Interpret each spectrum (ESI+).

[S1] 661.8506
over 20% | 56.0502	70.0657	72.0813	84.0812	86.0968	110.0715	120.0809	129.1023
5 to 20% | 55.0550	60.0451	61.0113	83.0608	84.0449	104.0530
Small ions: 120.0809 C8H10N+, 110.0715 C5H8N3+, 86.0968 C5H12N+, 84.0812 C5H10N+, 84.0449 C4H6NO+, 83.0608 C4H7N2+, 72.0813 C4H10N+, 70.0657 C4H8N+, 60.0451 C2H6NO+, 56.0502 C3H6N+, 55.0550 C4H7+. Commonly read as 120.0809 (phenylalanine immonium), 110.0715 (histidine immonium), 86.0968 (leucine or isoleucine immonium), though other structures fit. No confident formula. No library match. Retention 357 s.

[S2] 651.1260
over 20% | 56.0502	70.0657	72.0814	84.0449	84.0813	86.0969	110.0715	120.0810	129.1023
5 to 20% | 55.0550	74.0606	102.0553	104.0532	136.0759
Small ions: 120.0810 C8H10N+, 110.0715 C5H8N3+, 102.0553 C4H8NO2+, 86.0969 C5H12N+, 84.0813 C5H10N+, 84.0449 C4H6NO+, 74.0606 C3H8NO+, 72.0814 C4H10N+, 70.0657 C4H8N+, 56.0502 C3H6N+, 55.0550 C4H7+. Commonly read as 120.0810 (phenylalanine immonium), 110.0715 (histidine immonium), 86.0969 (leucine or isoleucine immonium), though other structures fit. No confident formula. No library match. Retention 358 s.

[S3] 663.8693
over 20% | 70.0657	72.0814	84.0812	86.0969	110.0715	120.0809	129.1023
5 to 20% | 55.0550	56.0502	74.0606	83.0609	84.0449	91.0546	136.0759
Small ions: 120.0809 C8H10N+, 110.0715 C5H8N3+, 91.0546 C7H7+, 86.0969 C5H12N+, 84.0812 C5H10N+, 84.0449 C4H6NO+, 83.0609 C4H7N2+, 74.0606 C3H8NO+, 72.0814 C4H10N+, 70.0657 C4H8N+, 56.0502 C3H6N+, 55.0550 C4H7+. Commonly read as 120.0809 (phenylalanine immonium), 110.0715 (histidine immonium), 86.0969 (leucine or isoleucine immonium), though other structures fit. No confident formula. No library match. Retention 358 s.

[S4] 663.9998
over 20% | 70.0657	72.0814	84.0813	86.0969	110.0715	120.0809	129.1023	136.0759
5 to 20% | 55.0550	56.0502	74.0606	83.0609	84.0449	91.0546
Small ions: 120.0809 C8H10N+, 110.0715 C5H8N3+, 91.0546 C7H7+, 86.0969 C5H12N+, 84.0813 C5H10N+, 84.0449 C4H6NO+, 83.0609 C4H7N2+, 74.0606 C3H8NO+, 72.0814 C4H10N+, 70.0657 C4H8N+, 56.0502 C3H6N+, 55.0550 C4H7+. Commonly read as 120.0809 (phenylalanine immonium), 110.0715 (histidine immonium), 86.0969 (leucine or isoleucine immonium), though other structures fit. No confident formula. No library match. Retention 359 s.

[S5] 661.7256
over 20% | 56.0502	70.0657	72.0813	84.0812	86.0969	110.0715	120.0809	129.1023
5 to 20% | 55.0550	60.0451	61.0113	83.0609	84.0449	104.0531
Small ions: 120.0809 C8H10N+, 110.0715 C5H8N3+, 86.0969 C5H12N+, 84.0812 C5H10N+, 84.0449 C4H6NO+, 83.0609 C4H7N2+, 72.0813 C4H10N+, 70.0657 C4H8N+, 60.0451 C2H6NO+, 56.0502 C3H6N+, 55.0550 C4H7+. Commonly read as 120.0809 (phenylalanine immonium), 110.0715 (histidine immonium), 86.0969 (leucine or isoleucine immonium), though other structures fit. No confident formula. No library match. Retention 359 s.

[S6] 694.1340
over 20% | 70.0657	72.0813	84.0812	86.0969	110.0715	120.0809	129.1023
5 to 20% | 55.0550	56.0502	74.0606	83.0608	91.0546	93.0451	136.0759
Small ions: 120.0809 C8H10N+, 110.0715 C5H8N3+, 93.0451 C5H5N2+, 91.0546 C7H7+, 86.0969 C5H12N+, 84.0812 C5H10N+, 83.0608 C4H7N2+, 74.0606 C3H8NO+, 72.0813 C4H10N+, 70.0657 C4H8N+, 56.0502 C3H6N+, 55.0550 C4H7+. Commonly read as 120.0809 (phenylalanine immonium), 110.0715 (histidine immonium), 86.0969 (leucine or isoleucine immonium), though other structures fit. No confident formula. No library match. Retention 359 s.

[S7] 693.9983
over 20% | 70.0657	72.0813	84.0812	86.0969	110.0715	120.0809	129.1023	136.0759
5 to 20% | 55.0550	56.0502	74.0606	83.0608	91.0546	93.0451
Small ions: 120.0809 C8H10N+, 110.0715 C5H8N3+, 93.0451 C5H5N2+, 91.0546 C7H7+, 86.0969 C5H12N+, 84.0812 C5H10N+, 83.0608 C4H7N2+, 74.0606 C3H8NO+, 72.0813 C4H10N+, 70.0657 C4H8N+, 56.0502 C3H6N+, 55.0550 C4H7+. Commonly read as 120.0809 (phenylalanine immonium), 110.0715 (histidine immonium), 86.0969 (leucine or isoleucine immonium), though other structures fit. No confident formula. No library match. Retention 360 s.

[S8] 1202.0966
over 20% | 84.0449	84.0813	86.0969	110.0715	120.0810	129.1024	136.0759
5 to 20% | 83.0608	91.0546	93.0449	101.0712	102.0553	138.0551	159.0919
Small ions: 159.0919 C10H11N2+, 120.0810 C8H10N+, 110.0715 C5H8N3+, 102.0553 C4H8NO2+, 101.0712 C4H9N2O+, 93.0449 C5H5N2+, 91.0546 C7H7+, 86.0969 C5H12N+, 84.0813 C5H10N+, 84.0449 C4H6NO+, 83.0608 C4H7N2+. Commonly read as 120.0810 (phenylalanine immonium), 110.0715 (histidine immonium), 86.0969 (leucine or isoleucine immonium), though other structures fit. No confident formula. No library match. Retention 360 s.

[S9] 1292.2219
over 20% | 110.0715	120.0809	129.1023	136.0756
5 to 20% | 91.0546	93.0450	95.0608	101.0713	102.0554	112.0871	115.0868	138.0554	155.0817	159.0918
Small ions: 159.0918 C10H11N2+, 138.0554 C7H8NO2+, 120.0809 C8H10N+, 115.0868 C5H11N2O+, 112.0871 C5H10N3+, 110.0715 C5H8N3+, 102.0554 C4H8NO2+, 101.0713 C4H9N2O+, 95.0608 C5H7N2+, 93.0450 C5H5N2+, 91.0546 C7H7+. Commonly read as 120.0809 (phenylalanine immonium), 110.0715 (histidine immonium), 91.0546 (benzyl or tropylium), though other structures fit. No confident formula. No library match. Retention 360 s.

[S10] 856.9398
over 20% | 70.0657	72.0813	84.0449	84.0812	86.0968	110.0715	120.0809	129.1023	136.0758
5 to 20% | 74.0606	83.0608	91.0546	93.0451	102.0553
Small ions: 120.0809 C8H10N+, 110.0715 C5H8N3+, 102.0553 C4H8NO2+, 93.0451 C5H5N2+, 91.0546 C7H7+, 86.0968 C5H12N+, 84.0812 C5H10N+, 84.0449 C4H6NO+, 83.0608 C4H7N2+, 74.0606 C3H8NO+, 72.0813 C4H10N+, 70.0657 C4H8N+. Commonly read as 120.0809 (phenylalanine immonium), 110.0715 (histidine immonium), 86.0968 (leucine or isoleucine immonium), though other structures fit. No confident formula. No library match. Retention 361 s.

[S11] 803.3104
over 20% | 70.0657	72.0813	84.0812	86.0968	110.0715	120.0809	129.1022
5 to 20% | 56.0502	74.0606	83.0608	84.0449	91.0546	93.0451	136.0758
Small ions: 120.0809 C8H10N+, 110.0715 C5H8N3+, 93.0451 C5H5N2+, 91.0546 C7H7+, 86.0968 C5H12N+, 84.0812 C5H10N+, 84.0449 C4H6NO+, 83.0608 C4H7N2+, 74.0606 C3H8NO+, 72.0813 C4H10N+, 70.0657 C4H8N+, 56.0502 C3H6N+. Commonly read as 120.0809 (phenylalanine immonium), 110.0715 (histidine immonium), 86.0968 (leucine or isoleucine immonium), though other structures fit. No confident formula. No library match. Retention 361 s.

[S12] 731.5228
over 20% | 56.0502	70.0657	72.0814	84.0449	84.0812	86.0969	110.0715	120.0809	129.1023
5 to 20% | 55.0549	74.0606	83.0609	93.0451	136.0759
Small ions: 120.0809 C8H10N+, 110.0715 C5H8N3+, 93.0451 C5H5N2+, 86.0969 C5H12N+, 84.0812 C5H10N+, 84.0449 C4H6NO+, 83.0609 C4H7N2+, 74.0606 C3H8NO+, 72.0814 C4H10N+, 70.0657 C4H8N+, 56.0502 C3H6N+, 55.0549 C4H7+. Commonly read as 120.0809 (phenylalanine immonium), 110.0715 (histidine immonium), 86.0969 (leucine or isoleucine immonium), though other structures fit. No confident formula. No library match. Retention 362 s.

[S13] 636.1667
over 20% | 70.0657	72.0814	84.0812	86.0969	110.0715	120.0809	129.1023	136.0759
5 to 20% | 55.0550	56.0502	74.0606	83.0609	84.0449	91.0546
Small ions: 120.0809 C8H10N+, 110.0715 C5H8N3+, 91.0546 C7H7+, 86.0969 C5H12N+, 84.0812 C5H10N+, 84.0449 C4H6NO+, 83.0609 C4H7N2+, 74.0606 C3H8NO+, 72.0814 C4H10N+, 70.0657 C4H8N+, 56.0502 C3H6N+, 55.0550 C4H7+. Commonly read as 120.0809 (phenylalanine immonium), 110.0715 (histidine immonium), 86.0969 (leucine or isoleucine immonium), though other structures fit. Candidate ion formulas, none certain: C27H30N3O15+ (score 0.17, explains 100%). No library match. Retention 362 s.

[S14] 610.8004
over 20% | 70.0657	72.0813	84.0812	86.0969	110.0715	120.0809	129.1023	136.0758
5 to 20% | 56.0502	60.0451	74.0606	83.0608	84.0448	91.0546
Small ions: 120.0809 C8H10N+, 110.0715 C5H8N3+, 91.0546 C7H7+, 86.0969 C5H12N+, 84.0812 C5H10N+, 84.0448 C4H6NO+, 83.0608 C4H7N2+, 74.0606 C3H8NO+, 72.0813 C4H10N+, 70.0657 C4H8N+, 60.0451 C2H6NO+, 56.0502 C3H6N+. Commonly read as 120.0809 (phenylalanine immonium), 110.0715 (histidine immonium), 91.0546 (benzyl or tropylium), though other structures fit. No confident formula. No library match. Retention 364 s.

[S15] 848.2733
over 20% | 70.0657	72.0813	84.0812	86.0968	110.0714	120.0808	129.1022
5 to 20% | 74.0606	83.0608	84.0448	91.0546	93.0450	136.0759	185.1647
Small ions: 120.0808 C8H10N+, 110.0714 C5H8N3+, 93.0450 C5H5N2+, 91.0546 C7H7+, 86.0968 C5H12N+, 84.0812 C5H10N+, 84.0448 C4H6NO+, 83.0608 C4H7N2+, 74.0606 C3H8NO+, 72.0813 C4H10N+, 70.0657 C4H8N+. Commonly read as 120.0808 (phenylalanine immonium), 110.0714 (histidine immonium), 86.0968 (leucine or isoleucine immonium), though other structures fit. No confident formula. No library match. Retention 364 s.

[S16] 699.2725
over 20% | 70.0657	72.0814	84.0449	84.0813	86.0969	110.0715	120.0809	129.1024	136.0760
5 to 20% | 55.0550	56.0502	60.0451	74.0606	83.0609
Small ions: 120.0809 C8H10N+, 110.0715 C5H8N3+, 86.0969 C5H12N+, 84.0813 C5H10N+, 84.0449 C4H6NO+, 83.0609 C4H7N2+, 74.0606 C3H8NO+, 72.0814 C4H10N+, 70.0657 C4H8N+, 60.0451 C2H6NO+, 56.0502 C3H6N+, 55.0550 C4H7+. Commonly read as 120.0809 (phenylalanine immonium), 110.0715 (histidine immonium), 86.0969 (leucine or isoleucine immonium), though other structures fit. No confident formula. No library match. Retention 365 s.

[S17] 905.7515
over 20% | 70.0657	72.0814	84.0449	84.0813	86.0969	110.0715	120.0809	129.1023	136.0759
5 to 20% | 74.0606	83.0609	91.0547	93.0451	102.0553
Small ions: 120.0809 C8H10N+, 110.0715 C5H8N3+, 102.0553 C4H8NO2+, 93.0451 C5H5N2+, 91.0547 C7H7+, 86.0969 C5H12N+, 84.0813 C5H10N+, 84.0449 C4H6NO+, 83.0609 C4H7N2+, 74.0606 C3H8NO+, 72.0814 C4H10N+, 70.0657 C4H8N+. Commonly read as 120.0809 (phenylalanine immonium), 110.0715 (histidine immonium), 86.0969 (leucine or isoleucine immonium), though other structures fit. No confident formula. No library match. Retention 365 s.

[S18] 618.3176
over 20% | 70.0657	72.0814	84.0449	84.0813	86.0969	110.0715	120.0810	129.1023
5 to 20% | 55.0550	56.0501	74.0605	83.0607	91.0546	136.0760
Small ions: 120.0810 C8H10N+, 110.0715 C5H8N3+, 91.0546 C7H7+, 86.0969 C5H12N+, 84.0813 C5H10N+, 84.0449 C4H6NO+, 83.0607 C4H7N2+, 74.0605 C3H8NO+, 72.0814 C4H10N+, 70.0657 C4H8N+, 56.0501 C3H6N+, 55.0550 C4H7+. Commonly read as 120.0810 (phenylalanine immonium), 110.0715 (histidine immonium), 86.0969 (leucine or isoleucine immonium), though other structures fit. No confident formula. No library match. Retention 366 s.

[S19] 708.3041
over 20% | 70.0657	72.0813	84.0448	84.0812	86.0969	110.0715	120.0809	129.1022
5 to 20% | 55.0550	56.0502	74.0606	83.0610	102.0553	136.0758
Small ions: 120.0809 C8H10N+, 110.0715 C5H8N3+, 102.0553 C4H8NO2+, 86.0969 C5H12N+, 84.0812 C5H10N+, 84.0448 C4H6NO+, 83.0610 C4H7N2+, 74.0606 C3H8NO+, 72.0813 C4H10N+, 70.0657 C4H8N+, 56.0502 C3H6N+, 55.0550 C4H7+. Commonly read as 120.0809 (phenylalanine immonium), 110.0715 (histidine immonium), 86.0969 (leucine or isoleucine immonium), though other structures fit. No confident formula. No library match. Retention 367 s.

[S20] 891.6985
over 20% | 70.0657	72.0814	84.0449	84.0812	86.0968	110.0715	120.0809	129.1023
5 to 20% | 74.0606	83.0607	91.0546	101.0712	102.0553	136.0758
Small ions: 120.0809 C8H10N+, 110.0715 C5H8N3+, 102.0553 C4H8NO2+, 101.0712 C4H9N2O+, 91.0546 C7H7+, 86.0968 C5H12N+, 84.0812 C5H10N+, 84.0449 C4H6NO+, 83.0607 C4H7N2+, 74.0606 C3H8NO+, 72.0814 C4H10N+, 70.0657 C4H8N+. Commonly read as 120.0809 (phenylalanine immonium), 110.0715 (histidine immonium), 86.0968 (leucine or isoleucine immonium), though other structures fit. No confident formula. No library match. Retention 367 s.

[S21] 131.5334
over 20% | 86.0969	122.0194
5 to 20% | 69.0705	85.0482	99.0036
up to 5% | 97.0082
No confident formula. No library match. Retention 376 s.

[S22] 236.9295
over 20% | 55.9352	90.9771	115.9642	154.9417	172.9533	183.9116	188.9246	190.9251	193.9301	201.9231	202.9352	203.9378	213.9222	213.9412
Reads as inorganic or metal-containing ion. Retention 390 s.

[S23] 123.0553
over 20% | 123.0553 [C6H7N2O+ (precursor)]
5 to 20% | 80.0500 [C5H6N+]	95.0495	96.0447 [C5H6NO+]
up to 5% | 53.0393 [C4H5+]	67.0548 [C5H7+]	81.0705	106.0290 [C6H4NO+]
[M+H]+ of C6H6N2O; a weak lead is Nicotinamide, NC(=O)c1cccnc1 or something close to it. Likely class: Pyridines and derivatives. Retention 414 s.
Structure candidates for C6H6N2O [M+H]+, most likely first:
- Nicotinamide, NC(=O)c1cccnc1 (41%)
- other (59%)

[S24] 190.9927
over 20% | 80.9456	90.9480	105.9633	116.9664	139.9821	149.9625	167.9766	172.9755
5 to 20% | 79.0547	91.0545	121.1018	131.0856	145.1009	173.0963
Reads as inorganic or metal-containing ion. Retention 418 s.

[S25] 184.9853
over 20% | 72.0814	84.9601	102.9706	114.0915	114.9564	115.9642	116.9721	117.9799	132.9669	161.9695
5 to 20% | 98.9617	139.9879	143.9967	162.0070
Reads as inorganic or metal-containing ion. Retention 421 s.

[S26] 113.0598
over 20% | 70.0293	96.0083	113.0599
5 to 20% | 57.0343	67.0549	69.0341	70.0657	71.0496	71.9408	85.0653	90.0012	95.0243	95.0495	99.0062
Mass differences fit CH2O2 to 67.0549. Small ions: 95.0495 C6H7O+, 85.0653 C5H9O+, 71.0496 C4H7O+, 70.0293 C3H4NO+, 69.0341 C4H5O+, 67.0549 C5H7+, 57.0343 C3H5O+. No confident formula. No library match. Retention 438 s.

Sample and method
Source: Golden Syrian hamster
Instrument: Q Exactive Plus
Preparation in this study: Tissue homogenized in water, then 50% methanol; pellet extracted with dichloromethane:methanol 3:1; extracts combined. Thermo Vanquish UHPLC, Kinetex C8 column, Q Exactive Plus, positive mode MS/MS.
Treatment: no antibiotics
Health: infected with Leishmania donovani
Method: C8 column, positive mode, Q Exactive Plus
Material: spleen
Project: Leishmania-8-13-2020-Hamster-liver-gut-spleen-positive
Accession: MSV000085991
